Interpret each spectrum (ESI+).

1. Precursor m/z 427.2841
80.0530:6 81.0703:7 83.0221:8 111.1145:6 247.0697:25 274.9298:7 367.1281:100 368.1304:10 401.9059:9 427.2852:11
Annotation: The ion is C27H39O4+. This scan alone may not settle the call. Much of the strong signal is not assigned to this ion. Retention time: 204 s.

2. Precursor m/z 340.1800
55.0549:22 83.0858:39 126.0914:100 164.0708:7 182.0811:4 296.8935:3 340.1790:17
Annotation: Fragments with one fitting formula: 126.0914 C7H12NO+, 83.0858 C6H11+, 55.0549 C4H7+. Retention time: 206 s.

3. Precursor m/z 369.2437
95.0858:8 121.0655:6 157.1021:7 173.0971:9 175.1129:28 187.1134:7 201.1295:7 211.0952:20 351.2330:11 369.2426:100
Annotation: Best ion formula, uncertain: C24H33O3+. This scan alone may not settle the call. Retention time: 287 s.
Peaks:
  m/z 95.0858 C7H11+
  m/z 121.0655 C8H9O+
  m/z 157.1021 C12H13+
  m/z 173.0971 C12H13O+ loss of C12H20O2
  m/z 175.1129 C12H15O+ loss of C12H18O2
  m/z 351.2330 C24H31O2+ loss of H2O
  m/z 369.2426 C24H33O3+ precursor

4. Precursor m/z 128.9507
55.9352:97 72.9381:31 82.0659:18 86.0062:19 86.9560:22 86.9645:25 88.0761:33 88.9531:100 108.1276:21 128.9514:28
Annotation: Reads as iron adduct ion (FeC2H3NO2+). This scan alone may not settle the call. Retention time: 237 s.

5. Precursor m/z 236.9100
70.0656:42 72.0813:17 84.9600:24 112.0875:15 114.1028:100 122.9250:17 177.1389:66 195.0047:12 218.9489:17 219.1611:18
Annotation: Unassigned. Retention time: 14 s.

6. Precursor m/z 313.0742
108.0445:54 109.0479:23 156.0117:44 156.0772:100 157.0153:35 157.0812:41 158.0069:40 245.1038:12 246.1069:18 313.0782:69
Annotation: Fragments with one fitting formula: 156.0772 C6H10N3O2+, 108.0445 C6H6NO+. Retention time: 218 s.

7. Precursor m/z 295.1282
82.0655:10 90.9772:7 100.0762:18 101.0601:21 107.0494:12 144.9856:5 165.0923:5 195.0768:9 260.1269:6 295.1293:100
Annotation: Candidate ion formulas, none certain: C14H19N2O5+, score 0.12. Fragments with one fitting formula: 107.0494 C7H7O+, 101.0601 C5H9O2+, 100.0762 C5H10NO+, 82.0655 C5H8N+. Retention time: 141 s.

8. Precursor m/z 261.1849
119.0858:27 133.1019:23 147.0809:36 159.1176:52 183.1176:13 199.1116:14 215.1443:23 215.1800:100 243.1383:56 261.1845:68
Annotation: Ion C17H25O2+, likely [M+H]+ of C17H24O2; structure open. Retention time: 247 s.
Peaks:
  m/z 119.0858 C9H11+ loss of C8H14O2
  m/z 133.1019 C10H13+ loss of C7H12O2
  m/z 147.0809 C10H11O+ loss of C7H14O
  m/z 159.1176 C12H15+ loss of C5H10O2
  m/z 183.1176 C14H15+ loss of C3H10O2
  m/z 199.1116 C14H15O+ loss of C3H10O
  m/z 215.1443 C15H19O+ loss of C2H6O
  m/z 215.1800 C16H23+ loss of CH2O2
  m/z 261.1845 C17H25O2+ precursor

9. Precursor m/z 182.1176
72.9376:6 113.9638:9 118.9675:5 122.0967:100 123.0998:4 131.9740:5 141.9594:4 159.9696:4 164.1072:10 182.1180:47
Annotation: Ion C10H16NO2+, likely [M+H]+ of C10H15NO2; structure open. This scan alone may not settle the call. Retention time: 246 s.
Peaks:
  m/z 122.0967 C8H12N+ loss of C2H4O2
  m/z 164.1072 C10H14NO+ loss of H2O
  m/z 182.1180 C10H16NO2+ precursor

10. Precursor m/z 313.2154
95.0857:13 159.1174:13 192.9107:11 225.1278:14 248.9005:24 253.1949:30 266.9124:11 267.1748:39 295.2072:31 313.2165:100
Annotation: Best ion formula, uncertain: C21H29O2+. Likely class: Steroids and steroid derivatives. Retention time: 245 s.
Candidates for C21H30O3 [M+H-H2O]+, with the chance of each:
  Bezisterim, C#CC1(O)CCC2C3C(O)C=C4CC(O)CCC4(C)C3CCC21C, p=10%
  not listed, p=90%
Peaks:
  m/z 95.0857 C7H11+
  m/z 159.1174 C12H15+ loss of C9H14O2
  m/z 225.1278 C16H17O+ loss of C5H12O
  m/z 253.1949 C19H25+ loss of C2H4O2
  m/z 267.1748 C19H23O+ loss of C2H6O
  m/z 295.2072 C21H27O+ loss of H2O
  m/z 313.2165 C21H29O2+ precursor

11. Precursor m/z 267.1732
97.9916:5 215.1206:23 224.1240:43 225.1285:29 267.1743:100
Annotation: Best ion formula, uncertain: C19H23O+. This scan alone may not settle the call. Retention time: 314 s.

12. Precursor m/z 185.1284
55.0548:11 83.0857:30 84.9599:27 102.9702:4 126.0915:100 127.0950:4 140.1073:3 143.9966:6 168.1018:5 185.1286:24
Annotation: Ion C9H17N2O2+, likely [M+H]+ of C9H16N2O2; structure open. Retention time: 105 s.
Peaks:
  m/z 55.0548 C4H7+ loss of C5H10N2O2
  m/z 83.0857 C6H11+ loss of C3H6N2O2
  m/z 126.0915 C7H12NO+ loss of C2H5NO
  m/z 168.1018 C9H14NO2+ loss of NH3
  m/z 185.1286 C9H17N2O2+ precursor

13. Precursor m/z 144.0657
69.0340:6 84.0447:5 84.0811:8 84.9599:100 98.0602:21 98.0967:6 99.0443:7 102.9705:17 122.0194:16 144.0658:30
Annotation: The ion is C6H10NO3+. May be an in-source fragment. Much of the strong signal is not assigned to this ion. Retention time: 22 s.

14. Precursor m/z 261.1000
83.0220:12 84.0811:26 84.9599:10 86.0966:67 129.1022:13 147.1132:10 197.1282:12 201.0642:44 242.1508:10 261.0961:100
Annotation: Fragments with one fitting formula: 147.1132 C6H15N2O2+, 86.0966 C5H12N+, 84.0811 C5H10N+. Commonly read as 86.0966 (leucine or isoleucine immonium), 84.0811 (lysine or pipecolate immonium), though other structures fit. Retention time: 30 s.

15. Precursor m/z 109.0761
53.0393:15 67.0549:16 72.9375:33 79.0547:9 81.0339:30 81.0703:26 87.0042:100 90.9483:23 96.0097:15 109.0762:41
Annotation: Best ion formula, uncertain: C6H9N2+. May be an in-source fragment. Much of the strong signal is not assigned to this ion. Retention time: 26 s.

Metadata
Organism or sample type: Rattus norvegicus
MS platform: Q Exactive
Preparation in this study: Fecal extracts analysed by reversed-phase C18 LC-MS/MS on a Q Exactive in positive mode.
Treatment: control diet
Setting: normal light-dark cycle
Material: feces
Study: ONR Primary - Rat - fecal
Repository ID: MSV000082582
